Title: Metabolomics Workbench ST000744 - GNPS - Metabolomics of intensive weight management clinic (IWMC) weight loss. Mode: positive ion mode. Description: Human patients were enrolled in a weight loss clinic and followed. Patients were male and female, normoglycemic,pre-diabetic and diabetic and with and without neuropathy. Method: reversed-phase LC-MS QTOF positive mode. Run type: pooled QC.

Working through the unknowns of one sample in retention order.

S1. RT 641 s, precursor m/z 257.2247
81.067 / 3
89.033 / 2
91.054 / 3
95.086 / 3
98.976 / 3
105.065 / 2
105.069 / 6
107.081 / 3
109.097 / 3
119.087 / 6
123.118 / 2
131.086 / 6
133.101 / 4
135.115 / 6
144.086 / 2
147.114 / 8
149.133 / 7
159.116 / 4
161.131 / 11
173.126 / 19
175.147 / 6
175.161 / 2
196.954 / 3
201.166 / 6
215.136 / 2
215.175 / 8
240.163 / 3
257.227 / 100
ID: Tentative composition C19H29+. This spectrum alone may not be enough to confirm it.

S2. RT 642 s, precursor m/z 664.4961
161.131 / 1
203.179 / 5 [C15H23+]
243.218 / 5
287.271 / 7 [C21H35+]
367.336 / 3
369.355 / 100 [C24H49S+]
495.262 / 1
496.260 / 2
496.284 / 10
552.312 / 1
552.333 / 2
608.345 / 5
608.389 / 22
629.511 / 3
629.560 / 6
646.556 / 14
647.557 / 5
647.687 / 5
664.492 / 24 [C39H70NO5S+ precursor]
ID: Tentative composition C39H70NO5S+. Estimated probability 0.64.

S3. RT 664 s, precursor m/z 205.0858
65.041 / 2
78.952 / 2
93.036 / 3
118.087 / 1
121.028 / 9 [C7H5O2+ loss of C5H8O]
122.938 / 4
127.953 / 2
128.956 / 5
135.112 / 1
146.056 / 3
149.023 / 100 [C8H5O3+ loss of C4H8]
150.948 / 1
163.966 / 12
169.966 / 7
170.964 / 6
186.991 / 3
188.001 / 2
188.070 / 5
205.087 / 7 [C12H13O3+ precursor]
ID: [M+H-H2O]+ of C12H14O4; probably Monobutyl phthalate, CCCCOC(=O)c1ccccc1C(=O)O or a near isomer. Likely class: Benzene and substituted derivatives. Estimated probability 0.83.
Candidates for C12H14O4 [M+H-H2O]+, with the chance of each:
  Monobutyl phthalate, CCCCOC(=O)c1ccccc1C(=O)O, p=0.39
  not listed, p=0.61

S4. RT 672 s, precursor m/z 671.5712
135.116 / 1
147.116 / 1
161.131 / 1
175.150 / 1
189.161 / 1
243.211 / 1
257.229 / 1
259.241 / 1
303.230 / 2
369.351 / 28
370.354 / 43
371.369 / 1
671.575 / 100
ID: Tentatively the lipid CE 18:2 (C45H76O2, [M+Na]+). Estimated probability 0.54.

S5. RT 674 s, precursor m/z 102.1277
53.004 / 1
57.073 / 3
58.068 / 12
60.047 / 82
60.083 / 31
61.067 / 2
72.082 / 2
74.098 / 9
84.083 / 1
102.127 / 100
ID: Tentative composition C6H16N+. Much of the strong signal is not assigned to this ion.

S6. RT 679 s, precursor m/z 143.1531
59.061 / 12 [C2H7N2+ loss of C6H12]
60.046 / 3
69.073 / 1
83.088 / 1
84.080 / 6 [C5H10N+ loss of C3H9N]
101.107 / 12 [C5H13N2+ loss of C3H6]
102.092 / 6
102.128 / 1 [C6H16N+ loss of C2H3N]
125.103 / 1
143.154 / 100 [C8H19N2+ precursor]
ID: C8H19N2+; most likely C8H18N2 as [M+H]+. No structure assigned. Likely class: Organonitrogen compounds. Estimated probability 0.87.
Candidates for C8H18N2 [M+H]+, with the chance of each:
  N,N'-di(propan-2-yl)ethene-1,2-diamine, CC(C)NC=CNC(C)C, p=0.06
  N,N'-di(propan-2-yl)ethanimidamide, CC(=NC(C)C)NC(C)C, p=0.06
  not listed, p=0.88

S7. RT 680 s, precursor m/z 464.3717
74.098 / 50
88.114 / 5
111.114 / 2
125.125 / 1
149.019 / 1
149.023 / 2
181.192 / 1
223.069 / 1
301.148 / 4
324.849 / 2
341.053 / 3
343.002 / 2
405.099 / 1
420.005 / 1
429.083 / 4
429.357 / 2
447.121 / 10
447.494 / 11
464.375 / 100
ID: Tentative composition C28H50NO4+. This scan alone may not settle the call.

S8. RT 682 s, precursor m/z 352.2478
59.064 / 1
74.097 / 100 [C4H12N+]
86.099 / 1
88.110 / 1
149.025 / 2
279.094 / 1
352.247 / 47 [C20H34NO4+ precursor]
ID: The ion is C20H34NO4+. This scan alone may not settle the call. Estimated probability 0.95.

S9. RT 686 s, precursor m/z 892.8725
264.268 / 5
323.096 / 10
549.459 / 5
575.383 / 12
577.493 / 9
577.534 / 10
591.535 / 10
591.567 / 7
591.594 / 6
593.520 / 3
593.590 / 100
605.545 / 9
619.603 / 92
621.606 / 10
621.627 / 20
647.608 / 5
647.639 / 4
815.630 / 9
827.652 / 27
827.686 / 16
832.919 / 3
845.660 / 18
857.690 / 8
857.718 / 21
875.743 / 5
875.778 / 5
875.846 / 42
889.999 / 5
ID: Tentative composition C57H114NO5+. This scan alone may not settle the call.

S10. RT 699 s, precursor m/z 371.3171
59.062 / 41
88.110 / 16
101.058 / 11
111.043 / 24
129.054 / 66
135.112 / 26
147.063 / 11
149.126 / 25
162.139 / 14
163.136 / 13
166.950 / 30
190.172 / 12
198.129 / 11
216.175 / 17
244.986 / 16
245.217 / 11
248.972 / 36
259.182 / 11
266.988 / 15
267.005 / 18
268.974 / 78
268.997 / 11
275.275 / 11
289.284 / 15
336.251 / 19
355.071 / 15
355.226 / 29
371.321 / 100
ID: Small ions: 135.112 C5H15N2O2+. No confident formula. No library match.

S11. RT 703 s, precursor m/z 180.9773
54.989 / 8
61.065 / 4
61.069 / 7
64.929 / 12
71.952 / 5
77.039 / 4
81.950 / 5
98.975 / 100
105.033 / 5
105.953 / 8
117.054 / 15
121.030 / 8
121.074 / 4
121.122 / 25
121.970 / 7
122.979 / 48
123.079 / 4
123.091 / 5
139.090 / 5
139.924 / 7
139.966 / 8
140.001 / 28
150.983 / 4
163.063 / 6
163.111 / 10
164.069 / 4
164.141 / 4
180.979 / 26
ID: Likely inorganic or metal-containing ion. Estimated probability 0.80.

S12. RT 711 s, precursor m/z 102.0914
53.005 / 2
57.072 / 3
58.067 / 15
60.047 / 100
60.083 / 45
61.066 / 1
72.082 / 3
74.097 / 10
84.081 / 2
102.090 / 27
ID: Tentative composition C5H12NO+.

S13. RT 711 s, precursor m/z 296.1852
121.028 / 4
149.023 / 100 [C8H5O3+]
205.086 / 17
279.160 / 19 [C16H23O4+ loss of NH3]
ID: [M+NH4]+ of C16H22O4; probably Dibutyl phthalate, CCCCOC(=O)c1ccccc1C(=O)OCCCC or a near isomer. Likely class: Benzene and substituted derivatives. Estimated probability 0.90.
Candidates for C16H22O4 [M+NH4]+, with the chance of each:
  Dibutyl phthalate, CCCCOC(=O)c1ccccc1C(=O)OCCCC, p=0.45
  Diisobutyl phthalate, CC(C)COC(=O)c1ccccc1C(=O)OCC(C)C, p=0.03
  not listed, p=0.52

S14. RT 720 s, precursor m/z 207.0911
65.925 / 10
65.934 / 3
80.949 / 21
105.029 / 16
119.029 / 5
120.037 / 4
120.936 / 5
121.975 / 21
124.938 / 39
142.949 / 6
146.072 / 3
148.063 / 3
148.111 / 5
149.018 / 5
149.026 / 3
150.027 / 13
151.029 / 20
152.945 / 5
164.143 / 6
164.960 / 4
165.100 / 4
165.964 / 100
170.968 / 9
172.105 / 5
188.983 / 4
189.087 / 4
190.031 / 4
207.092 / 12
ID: Probably not a sample metabolite as such: calcium adduct ion, CaC8H18NONa+. Estimated probability 0.67.

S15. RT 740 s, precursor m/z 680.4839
439.202 / 4
495.266 / 15 [C30H40O4P+]
551.332 / 18
607.392 / 26 [C38H56O4P+ loss of C4H11N]
663.456 / 100 [C42H64O4P+ loss of NH3]
680.489 / 43
ID: [M+NH4]+ of C42H63O4P; probably Tris(2,4-di-tert-butylphenyl)phosphate, CC(C)(C)c1ccc(OP(=O)(Oc2ccc(C(C)(C)C)cc2C(C)(C)C)Oc2ccc(C(C)(C)C)cc2C(C)(C)C)c(C(C)(C)C)c1 or a near isomer. Likely class: Organic phosphoric acids and derivatives. Estimated probability 0.75.
Candidates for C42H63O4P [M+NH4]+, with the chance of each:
  Tris(2,4-di-tert-butylphenyl)phosphate, CC(C)(C)c1ccc(OP(=O)(Oc2ccc(C(C)(C)C)cc2C(C)(C)C)Oc2ccc(C(C)(C)C)cc2C(C)(C)C)c(C(C)(C)C)c1, p=0.36
  not listed, p=0.64
